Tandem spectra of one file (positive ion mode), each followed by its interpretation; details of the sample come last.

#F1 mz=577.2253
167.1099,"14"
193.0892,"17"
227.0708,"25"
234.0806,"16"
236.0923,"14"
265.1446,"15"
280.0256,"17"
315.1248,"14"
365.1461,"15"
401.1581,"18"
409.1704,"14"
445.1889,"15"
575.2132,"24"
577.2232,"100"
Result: Best ion formula, uncertain: C27H38NaO12+. This scan alone may not settle the call. (p = 0.79). Elutes at 3.0 min.
Assigned peaks: m/z 577.2232 precursor; m/z 409.1704 C17H29O11+; m/z 365.1461 C15H25O10+; m/z 265.1446 C15H21O4+; m/z 227.0708 C14H11O3+
Structure candidates for C27H38O12 [M+Na]+, most likely first: Ssioriside, COc1cc(CC(CO)C(COC2OCC(O)C(O)C2O)Cc2cc(OC)c(O)c(OC)c2)cc(OC)c1O (0.27); none of these (0.73)

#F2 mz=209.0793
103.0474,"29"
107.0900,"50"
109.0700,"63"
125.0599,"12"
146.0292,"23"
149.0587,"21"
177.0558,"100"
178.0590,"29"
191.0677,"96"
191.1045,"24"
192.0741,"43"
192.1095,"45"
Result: Mass differences fit H2O to 191.0677, C2H4O2 to 149.0587. Elutes at 3.0 min.

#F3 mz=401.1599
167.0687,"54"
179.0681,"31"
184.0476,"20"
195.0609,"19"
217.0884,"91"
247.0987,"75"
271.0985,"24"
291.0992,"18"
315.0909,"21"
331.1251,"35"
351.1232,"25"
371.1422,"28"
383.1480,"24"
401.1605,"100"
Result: Ion formula C22H25O7+; adduct and structure open. This scan alone may not settle the call. Elutes at 3.1 min.

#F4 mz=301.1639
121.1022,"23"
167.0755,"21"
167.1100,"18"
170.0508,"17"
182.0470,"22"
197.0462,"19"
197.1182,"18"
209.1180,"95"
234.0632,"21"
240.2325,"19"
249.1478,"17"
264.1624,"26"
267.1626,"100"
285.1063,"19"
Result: Best ion formula, uncertain: C15H25O6+. Another ion of the same compound would help confirm this. Some main peaks are unassigned, so the spectrum may be mixed. Elutes at 3.1 min.

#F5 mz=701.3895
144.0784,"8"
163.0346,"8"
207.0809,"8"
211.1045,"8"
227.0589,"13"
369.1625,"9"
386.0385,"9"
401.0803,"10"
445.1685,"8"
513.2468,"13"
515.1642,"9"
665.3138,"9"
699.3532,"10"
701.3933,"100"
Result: Best ion formula, uncertain: C30H62NaO16+. Another ion of the same compound would help confirm this. Elutes at 3.1 min.

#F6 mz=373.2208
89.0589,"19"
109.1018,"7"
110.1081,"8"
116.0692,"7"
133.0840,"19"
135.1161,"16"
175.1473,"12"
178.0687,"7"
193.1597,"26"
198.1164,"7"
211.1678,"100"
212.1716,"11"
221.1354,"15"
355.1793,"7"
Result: C19H33O7+; most likely C19H32O7 as [M+H]+. No structure assigned. (p = 0.85). Elutes at 3.1 min.
Assigned peaks: m/z 211.1678 C13H23O2+; m/z 193.1597 C13H21O+; m/z 175.1473 C13H19+; m/z 135.1161 C10H15+; m/z 109.1018 C8H13+; m/z 89.0589 C4H9O2+

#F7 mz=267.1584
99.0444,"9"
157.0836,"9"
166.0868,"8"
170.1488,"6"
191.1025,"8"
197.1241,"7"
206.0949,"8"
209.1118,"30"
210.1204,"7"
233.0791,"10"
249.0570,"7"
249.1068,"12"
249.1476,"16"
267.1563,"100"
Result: C15H23O4+; most likely C15H22O4 as [M+H]+. No structure assigned. Elutes at 3.1 min.

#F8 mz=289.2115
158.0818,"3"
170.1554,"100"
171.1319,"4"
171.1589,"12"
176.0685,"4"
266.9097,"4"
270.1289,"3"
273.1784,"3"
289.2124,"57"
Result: Ion formula C14H29N2O4+; adduct and structure open. This scan alone may not settle the call. Elutes at 3.1 min.

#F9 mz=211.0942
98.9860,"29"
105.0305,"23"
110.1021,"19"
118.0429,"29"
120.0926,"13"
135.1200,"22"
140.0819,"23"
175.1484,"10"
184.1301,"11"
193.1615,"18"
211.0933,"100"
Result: Best ion formula, uncertain: C9H16NaO4+. This scan alone may not settle the call. Elutes at 3.1 min.

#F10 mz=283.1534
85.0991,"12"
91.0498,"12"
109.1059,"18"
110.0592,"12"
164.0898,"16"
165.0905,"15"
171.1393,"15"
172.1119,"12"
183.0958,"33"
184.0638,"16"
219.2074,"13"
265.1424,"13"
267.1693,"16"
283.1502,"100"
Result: Mass differences fit H2O to 265.1424. Small ions: 172.1119 C12H14N+. Elutes at 3.1 min.

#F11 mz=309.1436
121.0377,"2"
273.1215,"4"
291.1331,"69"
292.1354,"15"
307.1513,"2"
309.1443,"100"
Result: C15H21N2O5+; most likely C15H20N2O5 as [M+H]+. No structure assigned. (p = 0.83). Elutes at 3.2 min.
Assigned peaks: m/z 309.1443 precursor; m/z 291.1331 C15H19N2O4+ loss of H2O; m/z 273.1215 C15H17N2O3+ loss of 2 H2O

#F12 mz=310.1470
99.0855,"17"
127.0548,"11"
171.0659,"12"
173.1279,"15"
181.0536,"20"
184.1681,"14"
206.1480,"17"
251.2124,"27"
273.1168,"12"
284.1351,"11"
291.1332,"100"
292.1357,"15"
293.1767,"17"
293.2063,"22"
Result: Best ion formula, uncertain: C15H21N2O5+. The selected precursor is its M+1 isotope peak. Elutes at 3.2 min.

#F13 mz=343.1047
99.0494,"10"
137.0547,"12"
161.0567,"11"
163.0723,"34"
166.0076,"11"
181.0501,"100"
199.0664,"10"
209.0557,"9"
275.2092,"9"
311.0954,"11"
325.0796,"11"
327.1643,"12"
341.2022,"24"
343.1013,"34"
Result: Ion formula C15H19O9+; adduct and structure open. This scan alone may not settle the call. Some main peaks are unassigned, so the spectrum may be mixed. Elutes at 3.2 min.

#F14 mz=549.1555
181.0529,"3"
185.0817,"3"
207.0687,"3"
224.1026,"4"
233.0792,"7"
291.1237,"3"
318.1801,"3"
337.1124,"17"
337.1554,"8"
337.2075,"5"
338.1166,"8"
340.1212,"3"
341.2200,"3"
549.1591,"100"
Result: Best ion formula, uncertain: C24H30NaO13+. This scan alone may not settle the call. Elutes at 3.2 min.

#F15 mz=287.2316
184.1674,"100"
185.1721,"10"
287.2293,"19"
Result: Best ion formula, uncertain: C15H31N2O3+. This scan alone may not settle the call. Some main peaks are unassigned, so the spectrum may be mixed. Elutes at 3.3 min.

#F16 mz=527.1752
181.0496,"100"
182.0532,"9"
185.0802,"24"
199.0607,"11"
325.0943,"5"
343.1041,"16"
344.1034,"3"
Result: Tentatively COc1cc(C(=O)OCC2OC(Oc3cc(OC)c(OC)c(OC)c3)C(O)C(O)C2O)cc(OC)c1O or a related isomer (C24H30O13, [M+H]+). Class: Tannins. (p = 0.53). Elutes at 3.3 min.
Assigned peaks: m/z 343.1041 C15H19O9+; m/z 199.0607 C9H11O5+; m/z 185.0802 C9H13O4+; m/z 181.0496 C9H9O4+
Structure candidates for C24H30O13 [M+H]+, most likely first: COc1cc(C(=O)OCC2OC(Oc3cc(OC)c(OC)c(OC)c3)C(O)C(O)C2O)cc(OC)c1O (0.12); COc1cc(OC)c(OC2OC(COC(=O)c3cc(OC)c(O)c(OC)c3)C(O)C(O)C2O)c(OC)c1 (in silico) (0.04); none of these (0.84)

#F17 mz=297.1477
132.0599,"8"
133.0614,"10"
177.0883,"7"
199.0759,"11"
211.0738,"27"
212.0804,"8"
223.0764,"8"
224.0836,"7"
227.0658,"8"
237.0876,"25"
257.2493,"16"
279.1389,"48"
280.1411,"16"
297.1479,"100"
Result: Ion formula C19H21O3+; adduct and structure open. Elutes at 3.3 min.

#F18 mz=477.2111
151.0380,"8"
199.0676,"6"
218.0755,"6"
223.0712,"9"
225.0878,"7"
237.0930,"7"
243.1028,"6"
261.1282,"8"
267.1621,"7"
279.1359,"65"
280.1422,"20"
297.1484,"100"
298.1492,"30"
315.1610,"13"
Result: C25H33O9+; most likely C25H32O9 as [M+H]+. No structure assigned. This scan alone may not settle the call. (p = 0.92). Elutes at 3.3 min.
Assigned peaks: m/z 297.1484 C19H21O3+; m/z 279.1359 C19H19O2+; m/z 261.1282 C19H17O+; m/z 243.1028 C15H15O3+; m/z 151.0380 C8H7O3+

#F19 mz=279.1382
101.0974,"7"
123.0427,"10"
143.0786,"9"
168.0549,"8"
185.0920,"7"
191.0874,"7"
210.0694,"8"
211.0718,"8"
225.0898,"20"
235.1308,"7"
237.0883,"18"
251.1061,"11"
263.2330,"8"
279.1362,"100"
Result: Best ion formula, uncertain: C19H19O2+. Elutes at 3.3 min.

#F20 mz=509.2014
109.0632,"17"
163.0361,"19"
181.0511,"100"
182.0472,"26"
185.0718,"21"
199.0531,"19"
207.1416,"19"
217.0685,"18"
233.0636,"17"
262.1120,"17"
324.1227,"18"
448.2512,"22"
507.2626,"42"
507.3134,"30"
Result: Best ion formula, uncertain: C25H33O11+. This scan alone may not settle the call. Elutes at 3.3 min.

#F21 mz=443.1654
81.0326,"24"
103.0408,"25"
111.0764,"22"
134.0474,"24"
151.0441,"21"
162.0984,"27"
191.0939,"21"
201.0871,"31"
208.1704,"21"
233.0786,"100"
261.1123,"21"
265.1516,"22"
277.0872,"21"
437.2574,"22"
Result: Best ion formula, uncertain: C22H28NaO8+. This scan alone may not settle the call. Elutes at 3.3 min.

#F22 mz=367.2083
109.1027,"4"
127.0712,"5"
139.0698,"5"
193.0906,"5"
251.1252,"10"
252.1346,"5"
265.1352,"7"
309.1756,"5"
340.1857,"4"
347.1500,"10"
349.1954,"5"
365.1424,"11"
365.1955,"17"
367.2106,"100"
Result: Best ion formula, uncertain: C18H32NaO6+. This scan alone may not settle the call. Elutes at 3.3 min.

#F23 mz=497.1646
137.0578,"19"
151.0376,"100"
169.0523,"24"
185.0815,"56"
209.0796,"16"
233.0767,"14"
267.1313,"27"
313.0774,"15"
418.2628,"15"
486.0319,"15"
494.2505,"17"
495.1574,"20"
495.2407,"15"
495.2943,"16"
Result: Best ion formula, uncertain: C23H29O12+. Elutes at 3.3 min.

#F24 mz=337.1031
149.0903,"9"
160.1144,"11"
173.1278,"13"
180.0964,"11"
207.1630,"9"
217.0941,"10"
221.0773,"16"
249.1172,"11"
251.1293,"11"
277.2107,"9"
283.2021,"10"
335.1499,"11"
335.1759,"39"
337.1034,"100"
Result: Best ion formula, uncertain: C18H18NaO5+. Another ion of the same compound would help confirm this. Elutes at 3.4 min.

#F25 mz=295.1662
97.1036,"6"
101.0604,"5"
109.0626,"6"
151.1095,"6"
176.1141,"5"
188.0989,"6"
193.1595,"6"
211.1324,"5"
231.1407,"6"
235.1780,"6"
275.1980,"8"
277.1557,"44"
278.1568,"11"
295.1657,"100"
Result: C15H23N2O4+; most likely C15H22N2O4 as [M+H]+. No structure assigned. This scan alone may not settle the call. (p = 0.78). Elutes at 3.4 min.
Assigned peaks: m/z 295.1657 precursor; m/z 277.1557 C15H21N2O3+ loss of H2O; m/z 211.1324 C12H19O3+ loss of C3H4N2O; m/z 193.1595 C13H21O+; m/z 101.0604 C5H9O2+

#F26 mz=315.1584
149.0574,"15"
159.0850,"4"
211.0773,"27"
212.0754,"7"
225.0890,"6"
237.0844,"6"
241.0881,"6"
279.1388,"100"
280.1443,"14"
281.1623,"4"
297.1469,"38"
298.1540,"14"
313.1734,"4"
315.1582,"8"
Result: C19H23O4+; most likely C19H22O4 as [M+H]+. No structure assigned. (p = 0.85). Elutes at 3.4 min.
Assigned peaks: m/z 315.1582 precursor; m/z 297.1469 C19H21O3+ loss of H2O; m/z 279.1388 C19H19O2+ loss of 2 H2O; m/z 225.0890 C15H13O2+ loss of C4H10O2

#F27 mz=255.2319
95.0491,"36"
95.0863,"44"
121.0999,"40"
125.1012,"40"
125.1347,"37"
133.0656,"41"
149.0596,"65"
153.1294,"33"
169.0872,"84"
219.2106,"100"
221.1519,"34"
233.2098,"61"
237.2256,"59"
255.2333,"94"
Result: Best ion formula, uncertain: C16H31O2+. Some main peaks are unassigned, so the spectrum may be mixed. Elutes at 3.4 min.

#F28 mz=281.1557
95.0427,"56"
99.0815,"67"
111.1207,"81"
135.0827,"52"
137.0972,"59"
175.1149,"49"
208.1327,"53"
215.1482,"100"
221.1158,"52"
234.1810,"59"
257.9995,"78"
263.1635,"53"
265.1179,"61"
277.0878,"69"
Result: Best ion formula, uncertain: C19H21O2+. This scan alone may not settle the call. Some main peaks are unassigned, so the spectrum may be mixed. Elutes at 3.5 min.

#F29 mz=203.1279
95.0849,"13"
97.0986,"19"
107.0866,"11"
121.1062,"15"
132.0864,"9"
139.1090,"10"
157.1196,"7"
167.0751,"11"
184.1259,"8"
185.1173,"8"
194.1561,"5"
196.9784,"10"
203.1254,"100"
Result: C10H19O4+; most likely C10H18O4 as [M+H]+. No structure assigned. Elutes at 3.5 min.

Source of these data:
Source: Homo sapiens
Acquired on: maXis
Preparation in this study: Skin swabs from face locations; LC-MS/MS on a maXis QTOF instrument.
Time: day 14, 24 hours after use
Treatment: Colgate facial cleanser
Material: facial skin swab
Project: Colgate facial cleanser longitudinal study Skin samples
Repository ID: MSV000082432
